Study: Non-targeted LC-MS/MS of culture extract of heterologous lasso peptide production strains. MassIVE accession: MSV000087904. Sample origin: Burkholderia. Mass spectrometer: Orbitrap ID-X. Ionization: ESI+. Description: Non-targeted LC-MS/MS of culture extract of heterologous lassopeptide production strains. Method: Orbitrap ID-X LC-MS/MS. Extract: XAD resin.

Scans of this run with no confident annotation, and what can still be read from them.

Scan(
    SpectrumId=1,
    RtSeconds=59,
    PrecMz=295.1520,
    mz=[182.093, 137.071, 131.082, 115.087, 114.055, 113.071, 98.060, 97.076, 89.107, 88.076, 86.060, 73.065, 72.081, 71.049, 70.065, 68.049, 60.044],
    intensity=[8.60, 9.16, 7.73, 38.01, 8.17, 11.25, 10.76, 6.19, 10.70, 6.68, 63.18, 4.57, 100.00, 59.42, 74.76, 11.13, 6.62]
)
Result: Small ions: 137.071 C7H9N2O+, 131.082 C5H11N2O2+, 115.087 C5H11N2O+, 114.055 C5H8NO2+, 113.071 C5H9N2O+, 98.060 C5H8NO+, 97.076 C5H9N2+, 89.107 C4H13N2+, 88.076 C4H10NO+, 86.060 C4H8NO+, 72.081 C4H10N+, 71.049 C4H7O+, 70.065 C4H8N+, 68.049 C4H6N+, 60.044 C2H6NO+. Possible markers: 70.065 (proline immonium). Ranked ion formulas (unconfirmed): C12H19N6O3+ (100% of fragment height).

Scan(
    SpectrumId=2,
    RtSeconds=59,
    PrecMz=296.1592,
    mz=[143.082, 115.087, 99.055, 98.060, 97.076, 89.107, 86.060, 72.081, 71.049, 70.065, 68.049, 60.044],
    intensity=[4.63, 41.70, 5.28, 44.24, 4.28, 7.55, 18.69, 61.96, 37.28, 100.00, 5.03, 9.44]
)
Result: Small ions: 115.087 C5H11N2O+, 99.055 C4H7N2O+, 98.060 C5H8NO+, 89.107 C4H13N2+, 86.060 C4H8NO+, 72.081 C4H10N+, 71.049 C4H7O+, 70.065 C4H8N+, 68.049 C4H6N+, 60.044 C2H6NO+. Possible markers: 70.065 (proline immonium).

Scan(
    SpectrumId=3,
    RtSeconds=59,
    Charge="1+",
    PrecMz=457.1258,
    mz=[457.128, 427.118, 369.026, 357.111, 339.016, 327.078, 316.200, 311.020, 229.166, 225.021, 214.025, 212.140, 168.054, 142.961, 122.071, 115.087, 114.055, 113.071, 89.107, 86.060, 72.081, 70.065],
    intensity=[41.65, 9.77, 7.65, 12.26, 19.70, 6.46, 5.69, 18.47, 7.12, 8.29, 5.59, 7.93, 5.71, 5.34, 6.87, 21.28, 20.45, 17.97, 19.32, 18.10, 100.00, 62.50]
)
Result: Small ions: 122.071 C6H8N3+, 115.087 C5H11N2O+, 114.055 C5H8NO2+, 113.071 C5H9N2O+, 89.107 C4H13N2+, 86.060 C4H8NO+, 72.081 C4H10N+, 70.065 C4H8N+. Possible markers: 70.065 (proline immonium).

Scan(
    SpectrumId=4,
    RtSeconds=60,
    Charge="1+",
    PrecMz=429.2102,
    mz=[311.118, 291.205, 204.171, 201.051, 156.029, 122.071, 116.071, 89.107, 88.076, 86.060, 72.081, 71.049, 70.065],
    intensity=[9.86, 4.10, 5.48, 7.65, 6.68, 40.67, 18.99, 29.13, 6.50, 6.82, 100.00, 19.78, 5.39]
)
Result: Small ions: 156.029 C6H6NO4+, 122.071 C6H8N3+, 116.071 C5H10NO2+, 89.107 C4H13N2+, 88.076 C4H10NO+, 86.060 C4H8NO+, 72.081 C4H10N+, 71.049 C4H7O+, 70.065 C4H8N+. Ranked ion formulas (unconfirmed): C17H29N6O7+ (95% of fragment height).

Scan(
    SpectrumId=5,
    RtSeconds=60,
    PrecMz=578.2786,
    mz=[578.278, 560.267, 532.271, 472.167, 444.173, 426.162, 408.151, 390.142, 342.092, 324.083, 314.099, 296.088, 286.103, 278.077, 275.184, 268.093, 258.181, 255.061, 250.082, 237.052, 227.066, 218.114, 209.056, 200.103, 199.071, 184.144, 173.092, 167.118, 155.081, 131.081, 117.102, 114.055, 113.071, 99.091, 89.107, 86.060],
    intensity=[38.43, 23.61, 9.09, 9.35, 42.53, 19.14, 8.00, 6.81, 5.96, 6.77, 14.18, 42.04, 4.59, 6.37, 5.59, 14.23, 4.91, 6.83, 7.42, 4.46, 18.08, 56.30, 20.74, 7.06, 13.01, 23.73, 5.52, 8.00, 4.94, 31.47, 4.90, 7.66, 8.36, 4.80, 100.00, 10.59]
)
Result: Best ion formula, uncertain: C22H40N7O11+. Another ion of the same compound would help confirm this.
Annotated peaks: 578.278 C22H40N7O11+ (precursor); 560.267 C22H38N7O10+ (H2O lost); 532.271 C21H38N7O9+ (CH2O2 lost); 444.173 C17H26N5O9+; 426.162 C19H26N2O9+•; 408.151 C16H26NO11+; 286.103 C11H16N3O6+; 278.077 C12H12N3O5+; 268.093 C11H14N3O5+; 258.181 C12H24N3O3+; 255.061 C10H11N2O6+; 250.082 C11H12N3O4+; 227.066 C9H11N2O5+; 218.114 C8H16N3O4+; 209.056 C9H9N2O4+; 200.103 C8H14N3O3+; 199.071 C8H11N2O4+; 184.144 C9H18N3O+; 173.092 C7H13N2O3+; 167.118 C9H15N2O+; 155.081 C7H11N2O2+; 131.081 C5H11N2O2+; 117.102 C5H13N2O+; 114.055 C5H8NO2+; 113.071 C5H9N2O+; 99.091 C5H11N2+; 89.107 C4H13N2+; 86.060 C4H8NO+

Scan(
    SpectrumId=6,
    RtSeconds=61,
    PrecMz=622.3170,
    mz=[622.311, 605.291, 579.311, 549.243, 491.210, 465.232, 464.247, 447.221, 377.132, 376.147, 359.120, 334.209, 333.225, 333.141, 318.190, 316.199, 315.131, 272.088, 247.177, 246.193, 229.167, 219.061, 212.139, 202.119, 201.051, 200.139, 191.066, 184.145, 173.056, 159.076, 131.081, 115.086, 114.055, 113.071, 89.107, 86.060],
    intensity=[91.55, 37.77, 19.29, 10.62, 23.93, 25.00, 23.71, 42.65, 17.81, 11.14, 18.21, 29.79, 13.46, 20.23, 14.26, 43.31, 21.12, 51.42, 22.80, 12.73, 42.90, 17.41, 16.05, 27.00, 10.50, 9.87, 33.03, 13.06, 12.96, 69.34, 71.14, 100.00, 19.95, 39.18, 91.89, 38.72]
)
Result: Losses from the precursor: NH3 to 605.291, HNCO to 579.311. Ranked ion formulas (unconfirmed): C31H48N3O8S+ (100% of fragment height); C23H44N9O11+ (100% of fragment height). Under C31H48N3O8S+: main product ions: 605.291 C31H45N2O8S+, 579.311 C30H47N2O7S+, 491.210 C26H35O7S+, 465.232 C25H37O6S+, 464.247 C25H38NO5S+, 447.221 C25H35O5S+, 333.225 C21H33OS+, 333.141 C21H21N2S+, 272.088 C10H14N3O6+, 219.061 C7H11N2O6+, 212.139 C10H18N3O2+, 202.119 C8H16N3O3+, 201.051 C7H9N2O5+, 200.139 C9H18N3O2+, 191.066 C6H11N2O5+, 184.145 C9H18N3O+, 173.056 C6H9N2O4+, 159.076 C6H11N2O3+, 131.081 C5H11N2O2+, 115.086 C5H11N2O+, 114.055 C5H8NO2+, 113.071 C5H9N2O+, 89.107 C4H13N2+, 86.060 C4H8NO+.

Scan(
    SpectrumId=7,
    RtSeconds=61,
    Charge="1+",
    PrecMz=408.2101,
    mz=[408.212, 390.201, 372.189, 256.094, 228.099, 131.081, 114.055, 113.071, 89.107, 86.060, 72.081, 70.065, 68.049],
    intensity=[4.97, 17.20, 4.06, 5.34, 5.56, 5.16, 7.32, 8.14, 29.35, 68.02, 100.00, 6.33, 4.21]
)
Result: Small ions: 131.081 C5H11N2O2+, 114.055 C5H8NO2+, 113.071 C5H9N2O+, 89.107 C4H13N2+, 86.060 C4H8NO+, 72.081 C4H10N+, 70.065 C4H8N+. Ranked ion formulas (unconfirmed): C15H30N5O8+ (93% of fragment height); C18H31N3NaO6+ (100% of fragment height).

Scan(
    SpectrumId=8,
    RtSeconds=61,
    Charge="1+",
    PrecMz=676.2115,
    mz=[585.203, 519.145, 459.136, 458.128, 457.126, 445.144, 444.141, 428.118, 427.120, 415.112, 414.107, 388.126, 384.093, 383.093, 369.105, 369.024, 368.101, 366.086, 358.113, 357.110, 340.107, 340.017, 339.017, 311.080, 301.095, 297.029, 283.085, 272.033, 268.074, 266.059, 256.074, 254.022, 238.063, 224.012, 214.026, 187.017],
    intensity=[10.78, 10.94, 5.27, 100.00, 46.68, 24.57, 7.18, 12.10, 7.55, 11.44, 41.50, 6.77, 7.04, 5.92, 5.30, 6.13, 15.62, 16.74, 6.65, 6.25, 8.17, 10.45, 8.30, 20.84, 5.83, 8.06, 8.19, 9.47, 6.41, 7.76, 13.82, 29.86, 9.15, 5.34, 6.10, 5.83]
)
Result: Ranked ion formulas (unconfirmed): C29H42NO13S2+ (100% of fragment height).

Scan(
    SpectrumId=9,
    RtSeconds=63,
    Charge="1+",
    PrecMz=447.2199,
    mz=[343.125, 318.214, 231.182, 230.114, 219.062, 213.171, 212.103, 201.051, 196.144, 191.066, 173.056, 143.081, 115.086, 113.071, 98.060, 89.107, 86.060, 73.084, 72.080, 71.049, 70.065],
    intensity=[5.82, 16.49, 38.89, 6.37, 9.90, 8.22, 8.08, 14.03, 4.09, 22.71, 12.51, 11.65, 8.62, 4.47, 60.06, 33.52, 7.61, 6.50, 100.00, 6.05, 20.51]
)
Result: Small ions: 173.056 C6H9N2O4+, 143.081 C6H11N2O2+, 115.086 C5H11N2O+, 89.107 C4H13N2+, 86.060 C4H8NO+, 72.080 C4H10N+, 70.065 C4H8N+. Possible markers: 70.065 (proline immonium).

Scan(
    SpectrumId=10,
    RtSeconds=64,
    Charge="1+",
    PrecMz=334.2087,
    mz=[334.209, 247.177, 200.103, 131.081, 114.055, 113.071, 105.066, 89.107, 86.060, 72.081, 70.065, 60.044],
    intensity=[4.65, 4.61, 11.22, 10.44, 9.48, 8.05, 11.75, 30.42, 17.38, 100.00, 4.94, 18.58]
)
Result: Small ions: 131.081 C5H11N2O2+, 114.055 C5H8NO2+, 113.071 C5H9N2O+, 105.066 C3H9N2O2+, 89.107 C4H13N2+, 86.060 C4H8NO+, 72.081 C4H10N+, 60.044 C2H6NO+.

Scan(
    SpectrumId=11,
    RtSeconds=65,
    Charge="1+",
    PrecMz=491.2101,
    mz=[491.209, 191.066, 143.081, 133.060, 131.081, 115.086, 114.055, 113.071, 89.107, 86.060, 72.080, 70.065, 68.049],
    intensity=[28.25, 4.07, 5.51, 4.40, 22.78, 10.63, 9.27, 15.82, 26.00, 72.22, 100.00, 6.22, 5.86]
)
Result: Small ions: 143.081 C6H11N2O2+, 131.081 C5H11N2O2+, 115.086 C5H11N2O+, 114.055 C5H8NO2+, 113.071 C5H9N2O+, 89.107 C4H13N2+, 86.060 C4H8NO+, 72.080 C4H10N+, 70.065 C4H8N+, 68.049 C4H6N+. Ranked ion formulas (unconfirmed): C18H31N6O10+ (100% of fragment height).

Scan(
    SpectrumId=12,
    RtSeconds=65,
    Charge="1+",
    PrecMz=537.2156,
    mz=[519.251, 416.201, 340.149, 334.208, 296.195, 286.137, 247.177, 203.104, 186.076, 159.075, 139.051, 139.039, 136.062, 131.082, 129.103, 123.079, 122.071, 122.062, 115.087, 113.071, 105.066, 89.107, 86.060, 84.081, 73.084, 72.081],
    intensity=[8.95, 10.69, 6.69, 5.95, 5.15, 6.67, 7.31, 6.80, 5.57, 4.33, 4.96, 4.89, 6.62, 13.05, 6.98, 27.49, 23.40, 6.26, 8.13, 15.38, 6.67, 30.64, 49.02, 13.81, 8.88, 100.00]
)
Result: Small ions: 136.062 C5H6N5+, 131.082 C5H11N2O2+, 129.103 C6H13N2O+, 122.071 C6H8N3+, 115.087 C5H11N2O+, 113.071 C5H9N2O+, 105.066 C3H9N2O2+, 89.107 C4H13N2+, 86.060 C4H8NO+, 84.081 C5H10N+, 72.081 C4H10N+.

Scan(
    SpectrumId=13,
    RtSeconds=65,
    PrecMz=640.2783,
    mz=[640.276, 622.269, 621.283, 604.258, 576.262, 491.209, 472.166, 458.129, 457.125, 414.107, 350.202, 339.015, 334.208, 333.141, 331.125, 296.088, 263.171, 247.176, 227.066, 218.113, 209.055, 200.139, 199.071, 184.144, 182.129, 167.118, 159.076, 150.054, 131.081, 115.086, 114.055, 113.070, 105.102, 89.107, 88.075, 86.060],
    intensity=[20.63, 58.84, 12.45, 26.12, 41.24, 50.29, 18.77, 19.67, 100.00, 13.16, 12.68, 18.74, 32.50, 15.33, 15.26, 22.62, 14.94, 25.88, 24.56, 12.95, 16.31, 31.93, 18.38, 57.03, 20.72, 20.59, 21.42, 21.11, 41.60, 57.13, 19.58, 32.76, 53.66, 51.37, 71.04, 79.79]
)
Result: C23H42N7O14+; most likely C23H41N7O14 as [M+H]+. No structure assigned.
Annotated peaks: 640.276 C23H42N7O14+ (precursor); 622.269 C23H40N7O13+ (H2O lost); 604.258 C23H38N7O12+ (2 H2O lost); 576.262 C22H38N7O11+ (CH2O2 + H2O lost); 472.166 C17H30NO14+; 350.202 C13H28N5O6+; 334.208 C13H28N5O5+; 333.141 C12H21N4O7+; 331.125 C12H19N4O7+; 263.171 C10H23N4O4+; 247.176 C10H23N4O3+; 227.066 C9H11N2O5+; 218.113 C8H16N3O4+; 209.055 C9H9N2O4+; 200.139 C9H18N3O2+; 199.071 C8H11N2O4+; 184.144 C9H18N3O+; 182.129 C9H16N3O+; 167.118 C9H15N2O+; 159.076 C6H11N2O3+; 150.054 C8H8NO2+; 131.081 C5H11N2O2+; 115.086 C5H11N2O+; 114.055 C5H8NO2+; 113.070 C5H9N2O+; 105.102 C4H13N2O+; 89.107 C4H13N2+; 88.075 C4H10NO+; 86.060 C4H8NO+

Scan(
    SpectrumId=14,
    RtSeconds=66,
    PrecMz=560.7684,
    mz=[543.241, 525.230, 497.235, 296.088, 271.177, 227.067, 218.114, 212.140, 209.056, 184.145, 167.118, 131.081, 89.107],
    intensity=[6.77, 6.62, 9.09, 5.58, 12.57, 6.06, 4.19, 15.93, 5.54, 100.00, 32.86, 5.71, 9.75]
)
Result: Small ions: 167.118 C9H15N2O+, 131.081 C5H11N2O2+, 89.107 C4H13N2+.

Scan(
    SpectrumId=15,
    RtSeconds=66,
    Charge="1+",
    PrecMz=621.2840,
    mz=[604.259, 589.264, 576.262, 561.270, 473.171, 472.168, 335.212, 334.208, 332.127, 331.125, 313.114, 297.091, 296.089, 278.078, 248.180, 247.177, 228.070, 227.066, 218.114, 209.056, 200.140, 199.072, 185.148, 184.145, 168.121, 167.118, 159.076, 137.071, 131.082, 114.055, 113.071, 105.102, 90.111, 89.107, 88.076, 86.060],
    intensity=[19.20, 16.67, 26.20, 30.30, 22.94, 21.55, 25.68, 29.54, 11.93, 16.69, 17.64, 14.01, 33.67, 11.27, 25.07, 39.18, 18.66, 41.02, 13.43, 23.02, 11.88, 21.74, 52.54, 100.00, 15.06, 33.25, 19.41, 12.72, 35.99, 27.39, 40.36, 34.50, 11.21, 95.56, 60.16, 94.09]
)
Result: C23H41N8O12+; most likely C23H40N8O12 as [M+H]+. No structure assigned.
Annotated peaks: 604.259 C23H38N7O12+ (NH3 lost); 576.262 C22H38N7O11+ (CH3NO lost); 473.171 C13H27N7O12+•; 472.168 C18H26N5O10+; 334.208 C13H28N5O5+; 247.177 C10H23N4O3+; 227.066 C9H11N2O5+; 218.114 C8H16N3O4+; 209.056 C9H9N2O4+; 200.140 C9H18N3O2+; 199.072 C8H11N2O4+; 184.145 C9H18N3O+; 167.118 C9H15N2O+; 159.076 C6H11N2O3+; 137.071 C7H9N2O+; 131.082 C5H11N2O2+; 114.055 C5H8NO2+; 113.071 C5H9N2O+; 105.102 C4H13N2O+; 89.107 C4H13N2+; 88.076 C4H10NO+; 86.060 C4H8NO+

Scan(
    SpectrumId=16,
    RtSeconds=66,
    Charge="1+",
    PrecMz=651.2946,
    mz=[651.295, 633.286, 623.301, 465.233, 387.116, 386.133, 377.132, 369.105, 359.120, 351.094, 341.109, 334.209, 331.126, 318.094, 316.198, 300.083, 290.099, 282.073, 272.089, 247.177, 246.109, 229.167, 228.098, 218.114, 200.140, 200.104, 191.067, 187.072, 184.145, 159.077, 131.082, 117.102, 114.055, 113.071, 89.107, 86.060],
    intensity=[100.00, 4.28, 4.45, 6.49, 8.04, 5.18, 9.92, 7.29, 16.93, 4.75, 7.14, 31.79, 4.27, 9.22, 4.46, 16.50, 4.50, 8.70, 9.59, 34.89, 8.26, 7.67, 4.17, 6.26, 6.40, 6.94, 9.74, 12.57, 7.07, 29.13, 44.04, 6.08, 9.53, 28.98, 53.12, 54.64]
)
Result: [M+H]+ of C24H42N8O13; a weak lead is Malleobactin E, NCCCCNC(=O)C(CCCN(O)C=O)NC(=O)C(CO)NC(=O)C(NC(=O)C(CCCN(O)C=O)NC=O)C(O)C(=O)O or something close to it.
Annotated peaks: 651.295 C24H43N8O13+ (precursor); 633.286 C24H41N8O12+ (H2O lost); 623.301 C23H43N8O12+ (CO lost); 387.116 C14H19N4O9+; 369.105 C14H17N4O8+; 334.209 C13H28N5O5+; 316.198 C13H26N5O4+; 272.089 C11H10N7O2+; 247.177 C10H23N4O3+; 246.109 C9H16N3O5+; 229.167 C10H21N4O2+; 228.098 C9H14N3O4+; 218.114 C8H16N3O4+; 200.140 C9H18N3O2+; 200.104 C8H14N3O3+; 191.067 C6H11N2O5+; 187.072 C7H11N2O4+; 184.145 C9H18N3O+; 159.077 C6H11N2O3+; 131.082 C5H11N2O2+; 117.102 C5H13N2O+; 114.055 C5H8NO2+; 113.071 C5H9N2O+; 89.107 C4H13N2+; 86.060 C4H8NO+
